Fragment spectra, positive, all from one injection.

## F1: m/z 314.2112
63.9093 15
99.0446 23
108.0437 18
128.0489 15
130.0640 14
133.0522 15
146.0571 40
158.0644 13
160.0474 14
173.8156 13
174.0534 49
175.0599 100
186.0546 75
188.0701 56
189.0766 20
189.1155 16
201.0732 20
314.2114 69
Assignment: C20H28NO2+; most likely C20H27NO2 as [M+H]+. No structure assigned. Some main peaks are unassigned, so the spectrum may be mixed. Retention 536 s.

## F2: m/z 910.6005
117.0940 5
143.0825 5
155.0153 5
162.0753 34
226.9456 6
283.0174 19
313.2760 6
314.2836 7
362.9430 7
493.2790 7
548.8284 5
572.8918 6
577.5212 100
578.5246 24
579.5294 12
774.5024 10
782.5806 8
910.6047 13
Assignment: C46H89NO14P+; most likely C46H88NO14P as [M+H]+. No structure assigned. (p = 0.74). Retention 791 s.
Ranked candidates for C46H88NO14P [M+H]+: CCCCCCC=CCCCCCCCCCC(=O)OCC(COP(=O)(O)OCC(CO)OC1OC(CO)C(O)C(O)C1N)OC(=O)CCCCCCCCCCCCCCC, p=0.29 | other, p=0.71
Peak assignments: 910.6047: C46H89NO14P+ precursor | 577.5212: C37H69O4+ | 314.2836: C22H36N+ | 162.0753: C6H12NO4+

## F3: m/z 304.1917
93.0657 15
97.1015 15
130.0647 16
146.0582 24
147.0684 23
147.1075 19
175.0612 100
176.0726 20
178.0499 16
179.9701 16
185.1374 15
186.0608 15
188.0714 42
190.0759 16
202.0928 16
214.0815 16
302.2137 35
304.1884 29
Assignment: The ion is C18H26NO3+. Some main peaks are unassigned, so the spectrum may be mixed. Retention 411 s.

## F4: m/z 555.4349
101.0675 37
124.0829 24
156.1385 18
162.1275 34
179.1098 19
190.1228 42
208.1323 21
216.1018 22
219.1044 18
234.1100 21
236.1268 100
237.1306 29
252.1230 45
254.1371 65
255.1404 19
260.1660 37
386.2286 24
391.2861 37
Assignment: By mass alone: 162.1275 C11H16N+. No formula scored well. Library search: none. Retention 598 s.

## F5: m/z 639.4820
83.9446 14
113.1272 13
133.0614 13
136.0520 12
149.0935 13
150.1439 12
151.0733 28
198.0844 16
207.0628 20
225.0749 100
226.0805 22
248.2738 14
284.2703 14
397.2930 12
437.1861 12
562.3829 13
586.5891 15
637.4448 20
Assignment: Best ion formula, uncertain: C37H67O8+. Another ion of the same compound would help confirm this. Some main peaks are unassigned, so the spectrum may be mixed. Retention 730 s.

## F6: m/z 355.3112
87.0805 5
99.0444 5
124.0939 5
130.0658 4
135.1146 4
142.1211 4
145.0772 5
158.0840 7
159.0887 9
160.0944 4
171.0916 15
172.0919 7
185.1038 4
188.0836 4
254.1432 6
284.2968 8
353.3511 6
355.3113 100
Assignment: By mass alone: 130.0658 C9H8N+. Commonly read as 130.0658 (indole methylene), though other structures fit. No formula scored well. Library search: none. Retention 661 s.

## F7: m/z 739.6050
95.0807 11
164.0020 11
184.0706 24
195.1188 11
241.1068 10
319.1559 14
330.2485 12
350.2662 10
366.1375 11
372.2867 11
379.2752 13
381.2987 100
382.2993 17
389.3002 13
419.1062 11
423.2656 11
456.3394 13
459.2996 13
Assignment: The ion is C42H84NaO8+. A better scan would help confirm this. (p = 0.92). Retention 556 s.
Peak assignments: 241.1068: C12H17O5+

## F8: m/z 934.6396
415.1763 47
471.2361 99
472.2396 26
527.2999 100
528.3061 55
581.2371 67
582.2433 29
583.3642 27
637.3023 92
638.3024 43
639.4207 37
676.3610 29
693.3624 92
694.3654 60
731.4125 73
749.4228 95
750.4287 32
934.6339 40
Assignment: Best ion formula, uncertain: C56H88NO10+. (p = 0.48). Retention 625 s.
Peak assignments: 934.6339: C56H88NO10+ precursor | 749.4228: C44H61O10+ | 694.3654: C40H54O10+• | 693.3624: C40H53O10+ | 676.3610: C40H52O9+• | 639.4207: C39H59O7+ | 637.3023: C36H45O10+ | 583.3642: C35H51O7+ | 581.2371: C32H37O10+ | 527.2999: C31H43O7+ | 471.2361: C27H35O7+ | 415.1763: C23H27O7+

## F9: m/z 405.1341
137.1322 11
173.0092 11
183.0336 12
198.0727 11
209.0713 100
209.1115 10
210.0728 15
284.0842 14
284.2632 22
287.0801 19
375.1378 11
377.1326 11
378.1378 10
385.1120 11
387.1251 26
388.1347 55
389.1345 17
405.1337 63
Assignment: Neutral losses: H2O to 387.1251. By mass alone: 137.1322 C10H17+. No formula scored well. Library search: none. Retention 443 s.

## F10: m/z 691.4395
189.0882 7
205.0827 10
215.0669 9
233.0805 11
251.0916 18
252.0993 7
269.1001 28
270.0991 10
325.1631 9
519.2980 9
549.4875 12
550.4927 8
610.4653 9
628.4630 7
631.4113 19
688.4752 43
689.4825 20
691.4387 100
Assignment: Best ion formula, uncertain: C37H64NaO10+. A better scan would help confirm this. Retention 635 s.

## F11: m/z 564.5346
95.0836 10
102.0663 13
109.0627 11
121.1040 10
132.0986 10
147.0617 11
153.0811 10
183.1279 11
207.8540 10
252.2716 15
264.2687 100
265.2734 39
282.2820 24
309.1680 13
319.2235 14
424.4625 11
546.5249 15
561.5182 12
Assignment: C36H70NO3+; most likely C36H69NO3 as [M+H]+. No structure assigned. Some main peaks are unassigned, so the spectrum may be mixed. Retention 563 s.

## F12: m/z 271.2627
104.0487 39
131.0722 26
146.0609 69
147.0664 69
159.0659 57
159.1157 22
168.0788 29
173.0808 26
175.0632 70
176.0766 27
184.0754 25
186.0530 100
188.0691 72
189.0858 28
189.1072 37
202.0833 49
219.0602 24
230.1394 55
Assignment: Best ion formula, uncertain: C17H35O2+. Some main peaks are unassigned, so the spectrum may be mixed. Retention 615 s.

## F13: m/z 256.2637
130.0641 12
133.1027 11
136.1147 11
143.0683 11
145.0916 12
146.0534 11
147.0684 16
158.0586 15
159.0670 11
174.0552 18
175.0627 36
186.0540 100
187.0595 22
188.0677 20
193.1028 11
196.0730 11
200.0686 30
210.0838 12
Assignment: Best ion formula, uncertain: C16H34NO+. The call may need more than this one scan. Some main peaks are unassigned, so the spectrum may be mixed. Retention 580 s.

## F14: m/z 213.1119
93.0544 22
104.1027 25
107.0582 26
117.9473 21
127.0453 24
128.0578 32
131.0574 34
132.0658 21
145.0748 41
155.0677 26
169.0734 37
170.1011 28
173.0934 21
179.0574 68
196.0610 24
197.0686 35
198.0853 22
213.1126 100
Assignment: By mass alone: 93.0544 C3H9O3+. No formula scored well. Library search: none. Retention 690 s.

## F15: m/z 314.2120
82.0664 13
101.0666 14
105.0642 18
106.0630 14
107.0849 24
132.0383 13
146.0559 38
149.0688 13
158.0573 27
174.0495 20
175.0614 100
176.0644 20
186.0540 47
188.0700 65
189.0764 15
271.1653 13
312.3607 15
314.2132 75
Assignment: C20H28NO2+; most likely C20H27NO2 as [M+H]+. No structure assigned. Some main peaks are unassigned, so the spectrum may be mixed. Retention 767 s.

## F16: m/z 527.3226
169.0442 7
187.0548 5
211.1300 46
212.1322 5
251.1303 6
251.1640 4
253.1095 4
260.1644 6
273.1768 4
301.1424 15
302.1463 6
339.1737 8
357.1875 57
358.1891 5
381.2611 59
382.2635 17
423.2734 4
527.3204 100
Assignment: Likely Rha-C10-C10, CCCCCCCC(CC(=O)O)OC(=O)CC(CCCCCCC)OC1OC(C)C(O)C(O)C1O or a close isomer (C26H48O9, [M+Na]+). Likely class: Fatty Acyls. A better scan would help confirm this. (p = 0.84). Retention 449 s.
Ranked candidates for C26H48O9 [M+Na]+: Rha-C10-C10, CCCCCCCC(CC(=O)O)OC(=O)CC(CCCCCCC)OC1OC(C)C(O)C(O)C1O, p=0.39 | other, p=0.61
Peak assignments: 527.3204: C26H48NaO9+ precursor | 381.2611: C20H38NaO5+ | 251.1640: C15H23O3+ | 211.1300: C10H20NaO3+

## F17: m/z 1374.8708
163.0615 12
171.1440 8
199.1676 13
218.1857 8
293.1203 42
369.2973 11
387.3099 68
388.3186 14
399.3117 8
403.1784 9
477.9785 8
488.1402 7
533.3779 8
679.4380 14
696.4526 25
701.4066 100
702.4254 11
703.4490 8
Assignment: Best ion formula, uncertain: C68H128NO26+. Another ion of the same compound would help confirm this. (p = 0.69). Retention 464 s.
Peak assignments: 403.1784: C15H31O12+ | 399.3117: C23H43O5+ | 388.3186: C25H42NO2+ | 387.3099: C22H43O5+ | 369.2973: C22H41O4+ | 199.1676: C12H23O2+ | 163.0615: C9H9NO2+•

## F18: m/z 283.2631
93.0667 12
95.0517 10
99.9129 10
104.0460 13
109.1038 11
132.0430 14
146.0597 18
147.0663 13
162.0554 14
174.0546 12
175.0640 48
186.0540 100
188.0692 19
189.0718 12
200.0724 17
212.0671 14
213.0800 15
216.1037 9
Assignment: Best ion formula, uncertain: C18H35O2+. Some main peaks are unassigned, so the spectrum may be mixed. Retention 498 s.

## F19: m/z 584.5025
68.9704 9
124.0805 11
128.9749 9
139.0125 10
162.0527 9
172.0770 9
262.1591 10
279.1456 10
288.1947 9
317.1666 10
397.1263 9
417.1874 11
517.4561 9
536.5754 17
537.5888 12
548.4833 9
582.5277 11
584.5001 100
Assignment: Best ion formula, uncertain: C36H67NNaO3+. Another ion of the same compound would help confirm this. Retention 726 s.

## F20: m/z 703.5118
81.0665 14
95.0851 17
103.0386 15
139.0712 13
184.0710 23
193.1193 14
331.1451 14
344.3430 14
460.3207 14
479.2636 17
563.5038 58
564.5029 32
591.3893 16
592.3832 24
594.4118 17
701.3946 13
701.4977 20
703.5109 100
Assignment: By mass alone: 103.0386 C4H7O3+, 95.0851 C7H11+. No formula scored well. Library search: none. Retention 682 s.

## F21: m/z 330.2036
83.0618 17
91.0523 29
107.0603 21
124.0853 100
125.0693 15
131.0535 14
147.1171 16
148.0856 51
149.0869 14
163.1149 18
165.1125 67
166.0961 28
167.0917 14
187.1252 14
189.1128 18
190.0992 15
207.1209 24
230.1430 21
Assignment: By mass alone: 147.1171 C11H15+. No formula scored well. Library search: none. Retention 790 s.

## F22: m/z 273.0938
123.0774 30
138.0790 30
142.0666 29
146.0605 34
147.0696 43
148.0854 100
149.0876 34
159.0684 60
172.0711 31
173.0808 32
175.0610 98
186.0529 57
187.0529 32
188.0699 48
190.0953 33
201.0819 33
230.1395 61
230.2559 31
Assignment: No formula scored well. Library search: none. Retention 784 s.

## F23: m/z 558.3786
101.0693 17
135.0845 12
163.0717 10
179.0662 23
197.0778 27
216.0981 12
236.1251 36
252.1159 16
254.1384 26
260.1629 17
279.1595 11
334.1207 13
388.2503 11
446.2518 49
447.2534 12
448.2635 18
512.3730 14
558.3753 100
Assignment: Neutral losses: CH2O2 to 512.3730. No formula scored well. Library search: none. Retention 594 s.

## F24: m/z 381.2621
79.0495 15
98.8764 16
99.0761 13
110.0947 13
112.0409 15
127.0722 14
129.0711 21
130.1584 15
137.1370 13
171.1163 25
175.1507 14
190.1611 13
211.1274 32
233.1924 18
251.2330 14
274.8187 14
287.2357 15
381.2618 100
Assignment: Best ion formula, uncertain: C20H38NaO5+. Another ion of the same compound would help confirm this. Some main peaks are unassigned, so the spectrum may be mixed. Retention 482 s.

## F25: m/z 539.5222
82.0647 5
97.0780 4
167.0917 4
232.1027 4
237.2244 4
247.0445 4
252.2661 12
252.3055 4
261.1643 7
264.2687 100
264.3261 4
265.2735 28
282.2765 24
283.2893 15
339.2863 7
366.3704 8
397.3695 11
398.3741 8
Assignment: Tentatively the lipid Cer 34:1;O2 (C34H67NO3, [M+H]+). What was isolated is the M+1 isotope of that ion. (p = 0.68). Retention 541 s.

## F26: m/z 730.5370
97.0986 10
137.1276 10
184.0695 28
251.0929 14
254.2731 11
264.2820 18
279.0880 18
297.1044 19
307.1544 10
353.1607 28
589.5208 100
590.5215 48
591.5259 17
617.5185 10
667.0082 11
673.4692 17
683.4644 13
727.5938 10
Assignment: Best ion formula, uncertain: C40H77NO8P+. (p = 0.88). Retention 689 s.
Peak assignments: 673.4692: C36H68NO8P+• | 589.5208: C38H69O4+ | 307.1544: C17H23O5+

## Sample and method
Organism: Pseudomonas aeruginosa
MS platform: maXis
Strain: PAO1
Treatment: bicarbonate
Dataset: Bicarbonate and Pseudomonas 3D
